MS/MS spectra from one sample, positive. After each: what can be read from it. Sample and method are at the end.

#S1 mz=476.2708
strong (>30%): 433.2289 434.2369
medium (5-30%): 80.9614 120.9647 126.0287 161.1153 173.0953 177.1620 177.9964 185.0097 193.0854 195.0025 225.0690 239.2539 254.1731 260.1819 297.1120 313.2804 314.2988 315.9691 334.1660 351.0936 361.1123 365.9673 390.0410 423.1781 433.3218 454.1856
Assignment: Tentative composition C21H44NNaO7P+. A better scan would help confirm this. It comes off at 6.7 min.

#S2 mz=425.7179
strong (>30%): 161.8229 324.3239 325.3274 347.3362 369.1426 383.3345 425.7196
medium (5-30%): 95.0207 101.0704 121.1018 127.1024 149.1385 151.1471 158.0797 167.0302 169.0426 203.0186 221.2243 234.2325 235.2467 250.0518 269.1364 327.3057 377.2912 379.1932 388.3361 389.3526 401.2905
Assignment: Small ions: 149.1385 C5H17N4O+, 121.1018 C9H13+, 101.0704 C4H9N2O+. It comes off at 9.1 min.

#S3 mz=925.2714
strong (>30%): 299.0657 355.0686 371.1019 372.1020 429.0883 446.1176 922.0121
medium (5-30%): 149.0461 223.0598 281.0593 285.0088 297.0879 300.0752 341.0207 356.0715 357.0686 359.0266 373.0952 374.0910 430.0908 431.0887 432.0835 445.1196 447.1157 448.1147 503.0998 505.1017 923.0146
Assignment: Likely siloxane background ion. Estimated probability 0.95. It comes off at 10.3 min.

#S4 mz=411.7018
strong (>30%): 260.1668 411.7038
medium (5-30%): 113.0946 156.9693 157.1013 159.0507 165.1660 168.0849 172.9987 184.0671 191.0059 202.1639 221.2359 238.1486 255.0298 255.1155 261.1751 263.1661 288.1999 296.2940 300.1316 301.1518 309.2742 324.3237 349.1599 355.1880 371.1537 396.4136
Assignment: Small ions: 157.1013 C12H13+. It comes off at 8.5 min.

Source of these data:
Organism or sample type: Pseudomonas aeruginosa
Instrument: maXis
Sample metadata: treatment: bicarbonate; strain: PACF09
Study: Bicarbonate and Pseudomonas 3D
Keywords: 3D Microbial culture
MassIVE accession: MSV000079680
